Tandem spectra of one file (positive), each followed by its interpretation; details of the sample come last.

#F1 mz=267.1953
(267.1956) 1.000 = precursor
(249.1846) 0.938
(193.1588) 0.086 = C13H21O+ (loss of C3H6O2)
(133.1015) 0.127 = C10H13+
(123.0807) 0.162 = C8H11O+
(121.1018) 0.102 = C9H13+
(117.0917) 0.073 = C6H13O2+
(109.0649) 0.257 = C7H9O+
(107.0858) 0.130 = C8H11+
(97.0652) 0.112 = C6H9O+
(95.0861) 0.146 = C7H11+
(93.0705) 0.123 = C7H9+
(81.0704) 0.211 = C6H9+
(79.0548) 0.088 = C6H7+
Annotation?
Likely formula C16H26O3 ([M+H]+, ion C16H27O3+). RT 3.7 min.
Candidates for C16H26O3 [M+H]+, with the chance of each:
- 9-(5-propylfuran-2-yl)nonanoic acid, CCCc1ccc(CCCCCCCCC(=O)O)o1, p=0.23
- 5-Butyl-2-furanoctanoic acid, CCCCc1ccc(CCCCCCCC(=O)O)o1, p=0.13
- none of these, p=0.64

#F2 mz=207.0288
(207.0290) 0.042 = precursor
(190.0321) 0.638
(172.0217) 0.024
(162.0373) 0.085
(149.0234) 1.000 = C8H5O3+ (loss of C2H2O2)
(137.0057) 0.171
What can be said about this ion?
Tentative composition C10H7O5+. RT 3.5 min.
Candidates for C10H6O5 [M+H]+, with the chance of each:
- 3-(5-formylfuran-2-yl)furan-2-carboxylic acid, O=Cc1ccc(-c2ccoc2C(=O)O)o1, p=0.11
- Pisonin D, O=c1ccoc2cc3c(c(O)c12)OCO3, p=0.04
- O=C1OC(=CO)OC(=O)c2ccc1cc2, p=0.03
- none of these, p=0.82

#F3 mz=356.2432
(311.1856) 0.616 = C17H27O5+ (loss of C2H7N)
(293.1745) 0.286
(255.1227) 0.375 = C13H19O5+
(253.1637) 0.050
(237.1121) 1.000
(209.1174) 0.702 = C12H17O3+
(177.1122) 0.086
(175.0971) 0.127 = C8H15O4+
(140.1075) 0.066
(133.0860) 0.288
(131.0705) 0.260 = C6H11O3+
(103.0759) 0.050 = C5H11O2+
(89.0603) 0.433
(87.0447) 0.667 = C4H7O2+
Annotation?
Likely formula C19H30O5 ([M+NH4]+, ion C19H34NO5+). RT 4.1 min.

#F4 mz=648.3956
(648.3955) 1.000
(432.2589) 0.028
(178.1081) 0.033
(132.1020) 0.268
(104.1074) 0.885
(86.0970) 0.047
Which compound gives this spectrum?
Fragments with one fitting formula: 132.1020 C6H14NO2+, 104.1074 C5H14NO+, 86.0970 C5H12N+. Commonly read as 104.1074 (choline), though other structures fit. Candidate ion formulas, none certain: C32H58NO12+ (score 0.70, explains 87%). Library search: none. RT 3.2 min.

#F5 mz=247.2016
(203.1279) 0.102
(202.1439) 0.301 = C10H20NO3+ (loss of C2H7N)
(170.1176) 1.000 = C9H16NO2+ (loss of C3H11NO)
(153.0910) 0.074
(142.1229) 0.042 = C8H16NO+
(135.0806) 0.076 = C9H11O+
(125.0964) 0.099 = C8H13O+
(124.1117) 0.025
(124.0874) 0.033
(107.0861) 0.057 = C8H11+
(97.1016) 0.065 = C7H13+
(83.0861) 0.025
What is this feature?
Tentative composition C12H27N2O3+. RT 5.3 min.

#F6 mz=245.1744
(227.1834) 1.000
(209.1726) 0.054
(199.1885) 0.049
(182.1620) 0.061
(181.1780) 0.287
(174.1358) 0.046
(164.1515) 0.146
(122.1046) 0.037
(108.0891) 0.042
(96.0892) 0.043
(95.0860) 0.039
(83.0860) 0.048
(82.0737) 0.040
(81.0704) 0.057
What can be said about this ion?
Tentative composition C13H25O4+. Much of the strong signal is not assigned to this ion. RT 3.0 min.

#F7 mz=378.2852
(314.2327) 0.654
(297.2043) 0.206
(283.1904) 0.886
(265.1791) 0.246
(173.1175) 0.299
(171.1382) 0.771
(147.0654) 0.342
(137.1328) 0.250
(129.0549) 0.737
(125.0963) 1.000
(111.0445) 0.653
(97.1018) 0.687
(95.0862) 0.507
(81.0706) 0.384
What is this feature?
Candidate ion formulas, none certain: C19H40NO6+ (score 0.79, explains 92%). Under C19H40NO6+: peaks explained: 314.2327 C17H32NO4+, 283.1904 C16H27O4+, 173.1175 C9H17O3+, 171.1382 C10H19O2+, 147.0654 C6H11O4+, 137.1328 C10H17+, 129.0549 C6H9O3+, 125.0963 C8H13O+, 111.0445 C6H7O2+, 97.1018 C7H13+, 95.0862 C7H11+, 81.0706 C6H9+. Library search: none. RT 4.9 min.

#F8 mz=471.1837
(471.1834) 1.000 = precursor
(385.1473) 0.123 = C16H26NaO9+ (loss of C4H6O2)
(367.1362) 0.155 = C16H24NaO8+
(299.1100) 0.231 = C12H20NaO7+
(291.7409) 0.019
(281.0994) 0.310 = C12H18NaO6+
(213.0732) 0.143 = C8H14NaO5+
(208.9353) 0.014
(201.0789) 0.016
(195.0628) 0.226 = C8H12NaO4+
(162.8191) 0.014
(142.8924) 0.016
(100.9130) 0.014
(83.9575) 0.014
Annotation?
[M+Na]+ of C20H32O11, probably CC(O)CC(=O)OC(C)CC(=O)OC(C)CC(=O)OC(C)CC(=O)OC(C)CC(=O)O. Class: Carboxylic acids and derivatives. RT 3.4 min.
Candidates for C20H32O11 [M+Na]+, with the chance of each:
- CC(O)CC(=O)OC(C)CC(=O)OC(C)CC(=O)OC(C)CC(=O)OC(C)CC(=O)O, p=0.78
- none of these, p=0.22

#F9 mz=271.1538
(225.1120) 0.537 = C12H17O4+ (loss of C2H6O)
(207.1016) 0.245 = C12H15O3+ (loss of C2H8O2)
(189.0910) 0.521 = C12H13O2+ (loss of C2H10O3)
(179.1065) 0.508 = C11H15O2+ (loss of C3H8O3)
(161.0961) 0.859 = C11H13O+
(151.1119) 0.343 = C10H15O+
(133.1013) 1.000 = C10H13+
(119.0858) 0.210 = C9H11+
(109.0287) 0.230 = C6H5O2+
(105.0703) 0.212 = C8H9+
(99.0081) 0.286 = C4H3O3+
(93.0703) 0.249 = C7H9+
(91.0548) 0.285 = C7H7+
(83.0861) 0.255 = C6H11+
Identity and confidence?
Tentatively the lipid FA 12:3;O3 ethyl ester (C14H22O5, [M+H]+). RT 3.7 min.

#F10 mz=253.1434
(225.1123) 1.000 = C12H17O4+ (loss of C2H4)
(189.0911) 0.858 = C12H13O2+ (loss of C2H8O2)
(179.1071) 0.140 = C11H15O2+ (loss of C3H6O2)
(171.0803) 0.423 = C12H11O+ (loss of C2H10O3)
(161.0960) 0.729 = C11H13O+ (loss of C3H8O3)
(145.0650) 0.085
(143.0857) 0.139 = C11H11+
(133.1015) 0.302 = C10H13+
(111.0807) 0.226 = C7H11O+
(109.0287) 0.823 = C6H5O2+
(107.0495) 0.413 = C7H7O+
(97.0290) 0.094 = C5H5O2+
(95.0860) 0.134 = C7H11+
(91.0548) 0.125 = C7H7+
What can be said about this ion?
Likely formula C14H20O4 ([M+H]+, ion C14H21O4+). RT 3.3 min.
Candidates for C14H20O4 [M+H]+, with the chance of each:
- ethyl 7-(3,5-dioxocyclopenten-1-yl)heptanoate, CCOC(=O)CCCCCCC1=CC(=O)CC1=O, p=0.08
- CCOC(=O)CCCCCCC1C(=O)C=CC1=O (in silico), p=0.08
- none of these, p=0.84

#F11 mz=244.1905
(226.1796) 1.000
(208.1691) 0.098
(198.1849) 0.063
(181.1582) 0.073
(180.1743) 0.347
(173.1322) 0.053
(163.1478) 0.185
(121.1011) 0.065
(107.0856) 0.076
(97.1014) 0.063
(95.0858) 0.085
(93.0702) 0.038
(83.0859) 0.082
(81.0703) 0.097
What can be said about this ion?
Likely formula C13H25NO3 ([M+H]+, ion C13H26NO3+). RT 3.0 min.

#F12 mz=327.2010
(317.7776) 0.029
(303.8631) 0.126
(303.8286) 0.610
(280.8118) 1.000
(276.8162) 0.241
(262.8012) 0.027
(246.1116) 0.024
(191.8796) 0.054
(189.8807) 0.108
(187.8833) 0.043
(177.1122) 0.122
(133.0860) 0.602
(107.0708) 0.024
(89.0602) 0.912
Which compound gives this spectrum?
Ion formula C14H31O8+; adduct and structure open. Much of the strong signal is not assigned to this ion. RT 3.0 min.

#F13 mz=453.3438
(453.3436) 1.000 = precursor
(435.3326) 0.343
(336.2275) 0.091
(326.2808) 0.048 = C18H36N3O2+
(228.1598) 0.027 = C12H22NO3+
(227.1761) 0.024 = C12H23N2O2+
(226.1912) 0.092 = C12H24N3O+
(210.1490) 0.252 = C12H20NO2+
(209.1648) 0.308 = C12H21N2O+
(182.1537) 0.085 = C11H20NO+
(139.0863) 0.042 = C7H11N2O+
(128.0706) 0.028 = C6H10NO2+
(127.0869) 0.025 = C6H11N2O+
(100.1126) 0.276 = C6H14N+
What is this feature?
Ion formula C24H45N4O4+; adduct and structure open. Class: Lactams. RT 4.4 min.

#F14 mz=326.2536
(309.2272) 0.469 = C15H33O6+ (loss of NH3)
(251.1853) 0.030
(233.1750) 0.060 = C12H25O4+ (loss of C3H11NO2)
(193.1435) 0.062 = C9H21O4+
(175.1330) 0.315 = C9H19O3+
(158.1174) 0.021
(117.0913) 1.000 = C6H13O2+
(115.0757) 0.057 = C6H11O2+
(101.0965) 0.033
(99.0809) 0.041 = C6H11O+
What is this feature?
[M+NH4]+ of C15H32O6; a weak lead is PPG (5), CC(O)COC(C)COC(C)COC(C)COC(C)CO or something close to it. Class: Organooxygen compounds. RT 5.2 min.
Candidates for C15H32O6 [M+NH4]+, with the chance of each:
- PPG (5), CC(O)COC(C)COC(C)COC(C)COC(C)CO, p=0.33
- OCCCOCCCOCCCOCCCOCCCO, p=0.22
- CC(O)COCC(C)OCC(C)OCC(C)OCC(C)O (in silico), p=0.06
- CC(O)COC(C)COCC(C)OCC(C)OCC(C)O, p=0.04
- CC(O)COCC(C)OC(C)COCC(C)OC(C)CO, p=0.03
- none of these, p=0.32

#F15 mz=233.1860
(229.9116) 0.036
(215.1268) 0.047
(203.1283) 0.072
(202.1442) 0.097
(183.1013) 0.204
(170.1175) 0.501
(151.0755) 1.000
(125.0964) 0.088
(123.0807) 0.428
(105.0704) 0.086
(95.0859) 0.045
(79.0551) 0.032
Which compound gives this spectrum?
Tentative composition C11H25N2O3+. Another ion of the same compound would help confirm this. Much of the strong signal is not assigned to this ion. RT 5.3 min.

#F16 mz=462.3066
(245.1385) 1.000 = C12H21O5+
(227.1279) 0.437 = C12H19O4+
(189.1123) 0.321 = C9H17O4+
(171.1016) 0.067 = C9H15O3+
(153.0912) 0.029
(135.0804) 0.030
(125.0963) 0.268 = C8H13O+
(109.1016) 0.027
(107.0858) 0.040 = C8H11+
(97.1017) 0.160 = C7H13+
(83.0862) 0.031
Best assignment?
Tentative composition C23H44NO8+. RT 5.6 min.

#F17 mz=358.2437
(341.2172) 0.395 = C15H33O8+ (loss of NH3)
(297.1897) 0.033
(221.1376) 0.021
(177.1123) 0.172 = C8H17O4+
(147.1016) 0.361 = C7H15O3+ from *CCOCCOCCOC
(133.0861) 0.544 = C6H13O3+
(103.0758) 1.000 = C5H11O2+ from *CCOCCOC
(89.0603) 0.714 = C4H9O2+
(87.0446) 0.024
Annotation?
[M+NH4]+ of C15H32O8, probably COCCOCCOCCOCCOCCOCCOCCO. Class: Organooxygen compounds. RT 3.8 min.
Candidates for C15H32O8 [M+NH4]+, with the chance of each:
- COCCOCCOCCOCCOCCOCCOCCO, p=0.76
- none of these, p=0.24

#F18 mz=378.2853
(314.2328) 0.367 = C17H32NO4+ (loss of C2H8O2)
(311.2215) 0.151 = C18H31O4+ (loss of CH9NO2)
(297.2061) 0.733 = C17H29O4+ (loss of C2H11NO2)
(279.1956) 0.199 = C17H27O3+ (loss of C2H13NO3)
(161.0811) 0.281 = C7H13O4+
(147.0653) 0.497 = C6H11O4+
(143.0702) 0.150 = C7H11O3+
(129.0548) 1.000 = C6H9O3+
(115.0757) 0.137 = C6H11O2+
(111.0445) 0.849 = C6H7O2+
(109.1017) 0.157 = C8H13+
(101.0602) 0.397 = C5H9O2+
(95.0861) 0.486 = C7H11+
(81.0706) 0.150 = C6H9+
Which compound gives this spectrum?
Tentative composition C19H40NO6+. RT 5.4 min.

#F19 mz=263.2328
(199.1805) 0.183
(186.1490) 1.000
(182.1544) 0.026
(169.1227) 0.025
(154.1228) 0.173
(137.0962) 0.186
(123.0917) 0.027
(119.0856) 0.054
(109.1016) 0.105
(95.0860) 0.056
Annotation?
Candidate ion formulas, none certain: C13H31N2O3+ (score 0.60, explains 79%). Top candidate: [M+H]+ of C13H30N2O3. Under C13H31N2O3+: assigned ions: 199.1805 C11H23N2O+, 186.1490 C10H20NO2+, 137.0962 C9H13O+, 119.0856 C9H11+, 109.1016 C8H13+, 95.0860 C7H11+. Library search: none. RT 5.5 min.

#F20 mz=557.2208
(557.2222) 1.000 = precursor
(471.1837) 0.061 = C20H32NaO11+ (loss of C4H6O2)
(453.1750) 0.108 = C20H30NaO10+
(401.0489) 0.031
(385.1477) 0.144 = C16H26NaO9+
(367.1360) 0.213
(353.3165) 0.031
(299.1093) 0.150
(281.0995) 0.401 = C12H18NaO6+
(213.0740) 0.110 = C8H14NaO5+
(203.9740) 0.031
(195.0627) 0.230 = C8H12NaO4+
(82.0759) 0.025
Identity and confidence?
[M+Na]+ of C24H38O13, probably CC(O)CC(=O)OC(C)CC(=O)OC(C)CC(=O)OC(C)CC(=O)OC(C)CC(=O)OC(C)CC(=O)O. Class: Carboxylic acids and derivatives. RT 4.1 min.
Candidates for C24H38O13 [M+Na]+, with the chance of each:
- CC(O)CC(=O)OC(C)CC(=O)OC(C)CC(=O)OC(C)CC(=O)OC(C)CC(=O)OC(C)CC(=O)O, p=0.79
- none of these, p=0.21

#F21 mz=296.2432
(251.1853) 0.997 = C12H27O5+ (loss of C2H7N)
(233.1748) 0.040
(193.1434) 0.053 = C9H21O4+
(175.1332) 0.246
(158.1183) 0.029
(135.1016) 0.050 = C6H15O3+
(119.1572) 0.026
(117.0914) 1.000 = C6H13O2+
(99.0810) 0.045 = C6H11O+
(87.0449) 0.027
Identity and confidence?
[M+NH4]+ of C14H30O5; best candidate, uncertain: CCOCC(C)OCC(C)OCC(C)OCC(C)O. Class: Organooxygen compounds. RT 4.3 min.
Candidates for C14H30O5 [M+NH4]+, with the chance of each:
- CCOCC(C)OCC(C)OCC(C)OCC(C)O, p=0.62
- 2-[2-[2-(2-ethoxypropoxy)propoxy]propoxy]propan-1-ol, CCOC(C)COC(C)COC(C)COC(C)CO, p=0.06
- none of these, p=0.32

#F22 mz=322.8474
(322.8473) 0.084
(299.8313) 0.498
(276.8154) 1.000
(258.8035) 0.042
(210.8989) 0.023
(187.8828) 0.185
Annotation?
Likely inorganic or metal-containing ion. RT 2.9 min.

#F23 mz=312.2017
(312.2016) 0.554 = precursor
(283.1758) 0.042 = C12H27O7+ (loss of CH3N)
(219.1231) 0.066 = C10H19O5+ (loss of C3H11NO2)
(209.1382) 0.080 = C9H21O5+
(207.1225) 0.065 = C9H19O5+
(177.1126) 0.118 = C8H17O4+
(175.0967) 0.320
(147.1013) 0.053 = C7H15O3+
(133.0861) 0.606 = C6H13O3+
(131.0705) 0.342 = C6H11O3+
(107.0708) 0.107 = C4H11O3+
(103.0758) 0.122 = C5H11O2+
(89.0603) 0.887 = C4H9O2+
(87.0447) 1.000 = C4H7O2+
Best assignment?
Likely formula C13H26O7 ([M+NH4]+, ion C13H30NO7+). RT 3.7 min.
Candidates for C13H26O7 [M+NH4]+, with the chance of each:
- COCCOCCOCCOCCOCCC(=O)OC, p=0.29
- OCCOCCOCCOCCOCCOCC1CO1, p=0.04
- COCCOCCOCCOCCOCCOCC=O, p=0.04
- none of these, p=0.63

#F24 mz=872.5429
(541.0839) 0.022
(221.1396) 0.023
(177.1123) 0.205 = C8H17O4+ from *CCOCCOCCOCCO
(175.0968) 0.058 = C8H15O4+
(133.0861) 0.722 = C6H13O3+ from *CCOCCOCCO
(131.0704) 0.080 = C6H11O3+
(130.0863) 0.040
(107.0707) 0.034
(89.0603) 1.000 = C4H9O2+ from *CCOCCO
(87.0447) 0.213 = C4H7O2+
Best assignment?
[M+NH4]+ of C38H78O20, probably OCCOCCOCCOCCOCCOCCOCCOCCOCCOCCOCCOCCOCCOCCOCCOCCOCCOCCOCCO. Class: Organooxygen compounds. RT 5.1 min.
Candidates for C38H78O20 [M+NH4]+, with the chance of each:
- OCCOCCOCCOCCOCCOCCOCCOCCOCCOCCOCCOCCOCCOCCOCCOCCOCCOCCOCCO, p=0.73
- none of these, p=0.27

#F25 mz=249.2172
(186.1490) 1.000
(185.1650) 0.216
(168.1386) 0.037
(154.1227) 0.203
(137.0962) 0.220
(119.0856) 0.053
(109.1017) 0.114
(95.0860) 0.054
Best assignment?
Candidate ion formulas, none certain: C12H29N2O3+ (score 0.82, explains 82%). Top candidate: [M+H]+ of C12H28N2O3. Under C12H29N2O3+: assigned ions: 186.1490 C10H20NO2+, 185.1650 C10H21N2O+, 154.1227 C9H16NO+, 119.0856 C9H11+, 109.1017 C8H13+, 95.0860 C7H11+. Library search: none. RT 5.5 min.

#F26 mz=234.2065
(234.2065) 1.000 = precursor
(210.8990) 0.126
(187.8830) 0.136
(186.1854) 0.354 = C11H24NO+ (loss of CH4O2)
(184.1052) 0.011
(169.8726) 0.011
(152.0788) 0.059
(151.0750) 0.014
(124.0838) 0.026
(123.0806) 0.012
(122.0815) 0.057 = C4H12NO3+
(118.0864) 0.025 = C5H12NO2+
(88.0764) 0.056 = C4H10NO+
(86.0606) 0.012
What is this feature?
Tentative composition C12H28NO3+. RT 5.3 min.

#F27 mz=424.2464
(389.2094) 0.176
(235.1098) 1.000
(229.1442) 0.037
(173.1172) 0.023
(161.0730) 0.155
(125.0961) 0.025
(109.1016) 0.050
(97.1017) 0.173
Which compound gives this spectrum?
Neutral losses: H2O + NH3 to 389.2094. Fragments with one fitting formula: 109.1016 C8H13+, 97.1017 C7H13+. Candidate ion formulas, none certain: C19H39NO7P+ (score 0.29, explains 97%). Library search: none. RT 5.6 min.

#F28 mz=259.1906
(147.0653) 1.000 = C6H11O4+
(129.0549) 0.822 = C6H9O3+
(111.0445) 0.499 = C6H7O2+
(101.0602) 0.754 = C5H9O2+
(83.0498) 0.110 = C5H7O+
Identity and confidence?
Likely Mono(2-ethylhexyl) adipate, CCCCC(CC)COC(=O)CCCCC(=O)O or a close isomer (C14H26O4, [M+H]+). Class: Fatty Acyls. RT 4.6 min.
Candidates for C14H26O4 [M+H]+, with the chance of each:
- Mono(2-ethylhexyl) adipate, CCCCC(CC)COC(=O)CCCCC(=O)O, p=0.40
- Diisobutyl adipate, CC(C)COC(=O)CCCCC(=O)OCC(C)C, p=0.04
- none of these, p=0.56

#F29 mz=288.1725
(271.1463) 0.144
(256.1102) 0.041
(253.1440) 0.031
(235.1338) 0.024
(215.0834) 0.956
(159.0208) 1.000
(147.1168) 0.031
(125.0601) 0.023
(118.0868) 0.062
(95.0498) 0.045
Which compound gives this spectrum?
Neutral losses: NH3 to 271.1463. Fragments with one fitting formula: 118.0868 C5H12NO2+. Candidate ion formulas, none certain: C14H27NO3P+ (score 0.37, explains 88%); C15H27ClNO2+ (score 0.13, explains 88%). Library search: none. RT 4.9 min.

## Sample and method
Acquired on: Q Exactive
Method: basic mobile phase
Run type: blank
Dataset: 2D-DOM I
